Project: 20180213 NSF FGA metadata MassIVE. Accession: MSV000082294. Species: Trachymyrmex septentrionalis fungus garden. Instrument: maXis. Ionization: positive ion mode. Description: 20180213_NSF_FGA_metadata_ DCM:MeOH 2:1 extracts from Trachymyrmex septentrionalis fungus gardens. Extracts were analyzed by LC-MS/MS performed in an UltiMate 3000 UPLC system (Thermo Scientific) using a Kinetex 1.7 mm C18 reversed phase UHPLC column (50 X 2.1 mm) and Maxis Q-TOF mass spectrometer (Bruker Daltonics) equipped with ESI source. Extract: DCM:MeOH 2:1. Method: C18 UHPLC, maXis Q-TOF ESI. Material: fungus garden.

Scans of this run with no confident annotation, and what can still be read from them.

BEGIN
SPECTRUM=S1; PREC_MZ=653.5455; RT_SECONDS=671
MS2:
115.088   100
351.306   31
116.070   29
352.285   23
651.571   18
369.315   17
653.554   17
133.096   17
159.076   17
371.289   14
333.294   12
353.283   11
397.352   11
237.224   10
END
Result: Fragments with one fitting formula: 133.096 C5H13N2O2+, 116.070 C5H10NO2+. No confident formula. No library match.

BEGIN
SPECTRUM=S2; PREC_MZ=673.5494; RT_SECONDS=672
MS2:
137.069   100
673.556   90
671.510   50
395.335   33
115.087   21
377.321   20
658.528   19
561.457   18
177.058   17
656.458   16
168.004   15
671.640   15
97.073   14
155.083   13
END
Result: Fragments with one fitting formula: 115.087 C5H11N2O+. No confident formula. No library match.

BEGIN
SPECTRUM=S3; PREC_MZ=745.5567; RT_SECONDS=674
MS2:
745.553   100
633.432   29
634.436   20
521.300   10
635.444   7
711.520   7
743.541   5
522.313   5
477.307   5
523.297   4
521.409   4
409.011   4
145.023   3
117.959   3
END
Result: Tentative composition C45H77O8+. A better scan would help confirm this.

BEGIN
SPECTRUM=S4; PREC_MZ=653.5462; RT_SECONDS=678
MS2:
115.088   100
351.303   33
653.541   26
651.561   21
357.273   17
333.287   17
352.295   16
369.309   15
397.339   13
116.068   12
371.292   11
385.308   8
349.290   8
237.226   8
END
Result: Tentative composition C38H73N2O6+.
Peak formulas, by exact mass: 115.088: C5H11N2O+; 349.290: C26H37+; 357.273: C19H37N2O4+; 369.309: C21H41N2O3+; 371.292: C20H39N2O4+; 385.308: C21H41N2O4+; 397.339: C23H45N2O3+; 653.541: precursor

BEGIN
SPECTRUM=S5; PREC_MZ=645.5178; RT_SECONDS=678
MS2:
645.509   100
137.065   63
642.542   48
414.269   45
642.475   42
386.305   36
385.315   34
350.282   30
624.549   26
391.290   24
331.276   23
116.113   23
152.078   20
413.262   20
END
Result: No confident formula. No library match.

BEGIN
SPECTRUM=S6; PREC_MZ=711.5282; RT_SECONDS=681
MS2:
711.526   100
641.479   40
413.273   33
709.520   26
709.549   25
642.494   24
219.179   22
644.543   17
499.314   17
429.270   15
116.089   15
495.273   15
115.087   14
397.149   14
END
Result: Tentative composition C43H76KO5+. Another ion of the same compound would help confirm this. Some main peaks are unassigned, so the spectrum may be mixed.

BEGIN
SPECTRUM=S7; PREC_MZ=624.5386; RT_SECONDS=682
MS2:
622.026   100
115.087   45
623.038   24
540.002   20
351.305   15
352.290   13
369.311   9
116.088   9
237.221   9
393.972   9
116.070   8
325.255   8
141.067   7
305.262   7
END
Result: Fragments with one fitting formula: 116.070 C5H10NO2+, 115.087 C5H11N2O+. No confident formula. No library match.

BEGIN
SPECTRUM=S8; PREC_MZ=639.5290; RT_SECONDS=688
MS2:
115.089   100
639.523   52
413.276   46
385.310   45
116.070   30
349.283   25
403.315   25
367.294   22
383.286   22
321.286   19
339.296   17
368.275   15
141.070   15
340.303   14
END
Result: Fragments with one fitting formula: 141.070 C11H9+, 116.070 C5H10NO2+. No confident formula. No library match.

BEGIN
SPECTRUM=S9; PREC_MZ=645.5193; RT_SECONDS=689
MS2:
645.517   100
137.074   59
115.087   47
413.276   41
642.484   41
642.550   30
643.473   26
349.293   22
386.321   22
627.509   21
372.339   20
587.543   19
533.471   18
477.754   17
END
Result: Precursor loses H2O to 627.509. Fragments with one fitting formula: 115.087 C5H11N2O+. No confident formula. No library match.

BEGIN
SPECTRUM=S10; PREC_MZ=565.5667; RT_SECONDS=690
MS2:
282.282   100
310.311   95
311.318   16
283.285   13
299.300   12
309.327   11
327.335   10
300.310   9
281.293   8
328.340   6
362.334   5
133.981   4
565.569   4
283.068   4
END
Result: Composition C36H73N2O2+; not identified further. Class: Fatty Acyls. A better scan would help confirm this.
Peak formulas, by exact mass: 281.293: C18H37N2+; 309.327: C20H41N2+; 310.311: C20H40NO+; 327.335: C20H43N2O+; 565.569: precursor

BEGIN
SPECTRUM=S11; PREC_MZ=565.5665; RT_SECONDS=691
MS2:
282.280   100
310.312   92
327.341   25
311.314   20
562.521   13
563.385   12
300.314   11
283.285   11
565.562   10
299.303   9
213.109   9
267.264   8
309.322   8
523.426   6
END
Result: Composition C36H73N2O2+; not identified further. A better scan would help confirm this.

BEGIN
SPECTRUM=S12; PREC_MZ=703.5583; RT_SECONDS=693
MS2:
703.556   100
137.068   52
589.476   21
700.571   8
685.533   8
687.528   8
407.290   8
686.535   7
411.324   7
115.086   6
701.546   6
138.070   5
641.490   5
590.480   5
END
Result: Precursor loses NH3 to 686.535. Fragments with one fitting formula: 115.086 C5H11N2O+. No confident formula. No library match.

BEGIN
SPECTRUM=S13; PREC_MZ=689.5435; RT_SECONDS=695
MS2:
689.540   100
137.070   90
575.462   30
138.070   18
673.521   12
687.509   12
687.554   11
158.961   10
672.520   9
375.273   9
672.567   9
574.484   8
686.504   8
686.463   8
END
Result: Precursor loses NH3 to 672.520. Tentative formulas, best first: C38H77N2O6S+ 0.10. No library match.

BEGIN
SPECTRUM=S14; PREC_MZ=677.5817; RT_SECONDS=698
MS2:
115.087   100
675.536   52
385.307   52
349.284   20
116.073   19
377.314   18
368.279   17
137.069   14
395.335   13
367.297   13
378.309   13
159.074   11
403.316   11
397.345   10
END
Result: Tentative composition C41H77N2O5+.
Peak formulas, by exact mass: 115.087: C5H11N2O+; 349.284: C21H37N2O2+; 368.279: C21H38NO4+; 377.314: C23H41N2O2+; 385.307: C21H41N2O4+

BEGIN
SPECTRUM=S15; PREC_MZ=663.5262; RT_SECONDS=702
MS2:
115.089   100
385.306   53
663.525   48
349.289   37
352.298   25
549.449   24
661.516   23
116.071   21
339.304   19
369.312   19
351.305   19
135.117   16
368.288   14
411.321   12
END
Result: Fragments with one fitting formula: 135.117 C10H15+, 116.071 C5H10NO2+. No confident formula. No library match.

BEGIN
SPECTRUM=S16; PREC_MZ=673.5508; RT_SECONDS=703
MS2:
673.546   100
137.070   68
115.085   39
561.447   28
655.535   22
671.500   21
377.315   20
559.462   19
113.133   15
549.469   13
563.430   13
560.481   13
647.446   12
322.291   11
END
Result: Fragments with one fitting formula: 113.133 C8H17+. No confident formula. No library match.

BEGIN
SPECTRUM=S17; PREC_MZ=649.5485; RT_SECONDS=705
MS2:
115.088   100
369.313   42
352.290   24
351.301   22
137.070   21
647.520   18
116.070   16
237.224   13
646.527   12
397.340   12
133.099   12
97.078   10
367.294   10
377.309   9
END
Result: Fragments with one fitting formula: 116.070 C5H10NO2+. No confident formula. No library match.

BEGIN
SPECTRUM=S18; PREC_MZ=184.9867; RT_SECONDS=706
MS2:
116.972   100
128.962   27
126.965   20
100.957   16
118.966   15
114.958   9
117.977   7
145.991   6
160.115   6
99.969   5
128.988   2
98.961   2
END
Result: Reads as inorganic or metal-containing ion.

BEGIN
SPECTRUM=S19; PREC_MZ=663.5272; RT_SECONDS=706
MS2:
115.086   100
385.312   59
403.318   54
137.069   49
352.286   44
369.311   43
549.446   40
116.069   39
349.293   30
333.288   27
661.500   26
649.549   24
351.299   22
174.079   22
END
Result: Fragments with one fitting formula: 115.086 C5H11N2O+. No confident formula. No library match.

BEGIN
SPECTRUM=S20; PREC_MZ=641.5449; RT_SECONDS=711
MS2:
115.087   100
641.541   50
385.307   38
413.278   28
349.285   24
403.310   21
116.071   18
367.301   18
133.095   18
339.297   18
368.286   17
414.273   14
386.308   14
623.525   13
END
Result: Tentative composition C37H73N2O6+. This spectrum alone may not be enough to confirm it.
Peak formulas, by exact mass: 115.087: C5H11N2O+; 116.071: C5H10NO2+; 339.297: C20H39N2O2+; 349.285: C21H37N2O2+; 385.307: C21H41N2O4+; 641.541: precursor

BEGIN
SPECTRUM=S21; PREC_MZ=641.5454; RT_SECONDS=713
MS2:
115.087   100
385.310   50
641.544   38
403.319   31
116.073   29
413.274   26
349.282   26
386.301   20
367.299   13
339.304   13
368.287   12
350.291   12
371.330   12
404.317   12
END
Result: Fragments with one fitting formula: 115.087 C5H11N2O+. No confident formula. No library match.

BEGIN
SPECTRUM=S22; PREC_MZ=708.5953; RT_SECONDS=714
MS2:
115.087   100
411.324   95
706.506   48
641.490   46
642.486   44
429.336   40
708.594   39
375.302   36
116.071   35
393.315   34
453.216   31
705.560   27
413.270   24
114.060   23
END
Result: Fragments with one fitting formula: 116.071 C5H10NO2+, 115.087 C5H11N2O+. No confident formula. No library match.

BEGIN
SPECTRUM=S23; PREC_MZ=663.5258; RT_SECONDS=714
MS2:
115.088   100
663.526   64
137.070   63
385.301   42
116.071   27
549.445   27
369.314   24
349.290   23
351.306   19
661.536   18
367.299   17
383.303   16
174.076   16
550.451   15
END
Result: Fragments with one fitting formula: 116.071 C5H10NO2+. No confident formula. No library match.

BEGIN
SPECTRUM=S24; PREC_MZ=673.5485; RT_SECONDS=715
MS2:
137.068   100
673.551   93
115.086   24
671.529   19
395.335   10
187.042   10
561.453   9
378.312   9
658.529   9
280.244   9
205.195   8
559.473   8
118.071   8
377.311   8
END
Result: Fragments with one fitting formula: 115.086 C5H11N2O+. No confident formula. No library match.

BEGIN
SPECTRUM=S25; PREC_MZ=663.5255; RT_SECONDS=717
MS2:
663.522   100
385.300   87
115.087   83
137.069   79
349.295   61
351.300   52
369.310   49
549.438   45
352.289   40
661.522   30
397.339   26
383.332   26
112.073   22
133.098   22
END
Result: Fragments with one fitting formula: 115.087 C5H11N2O+. No confident formula. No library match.

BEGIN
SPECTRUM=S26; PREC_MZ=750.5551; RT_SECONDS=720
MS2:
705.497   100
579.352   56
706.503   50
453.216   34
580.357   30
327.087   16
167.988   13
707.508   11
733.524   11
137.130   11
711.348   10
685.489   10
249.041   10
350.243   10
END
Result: Precursor loses NH3 to 733.524, C2H7N to 705.497. No confident formula. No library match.

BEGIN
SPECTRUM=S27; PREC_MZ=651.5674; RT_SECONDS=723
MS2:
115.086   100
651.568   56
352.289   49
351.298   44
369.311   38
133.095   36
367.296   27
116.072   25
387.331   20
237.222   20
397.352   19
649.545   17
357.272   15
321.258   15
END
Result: Tentative composition C39H75N2O5+.
Peak formulas, by exact mass: 115.086: C5H11N2O+; 237.222: C16H29O+; 321.258: C24H33+; 351.298: C21H39N2O2+; 357.272: C19H37N2O4+; 367.296: C21H39N2O3+; 369.311: C21H41N2O3+; 651.568: precursor
Possible structures for C39H74N2O5 [M+H]+ (probability): CCCCCCCCC=CCCCCCCCC(=O)OC(CCCCCCCC)CCCCCCC(=O)NC(CCCN)C(=O)O, p=0.18; something else, p=0.82

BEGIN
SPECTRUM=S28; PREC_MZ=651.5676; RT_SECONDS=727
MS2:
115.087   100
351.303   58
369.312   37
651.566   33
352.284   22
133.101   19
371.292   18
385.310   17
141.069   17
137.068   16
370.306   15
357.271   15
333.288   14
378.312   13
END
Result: Fragments with one fitting formula: 133.101 C10H13+, 115.087 C5H11N2O+. Tentative formulas, best first: C39H75N2O5+ 0.12. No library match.

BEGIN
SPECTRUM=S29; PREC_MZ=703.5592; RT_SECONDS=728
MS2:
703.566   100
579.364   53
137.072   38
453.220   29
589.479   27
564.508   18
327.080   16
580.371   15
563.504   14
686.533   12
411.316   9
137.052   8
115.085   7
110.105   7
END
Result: Precursor loses NH3 to 686.533. Fragments with one fitting formula: 115.085 C5H11N2O+. No confident formula. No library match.
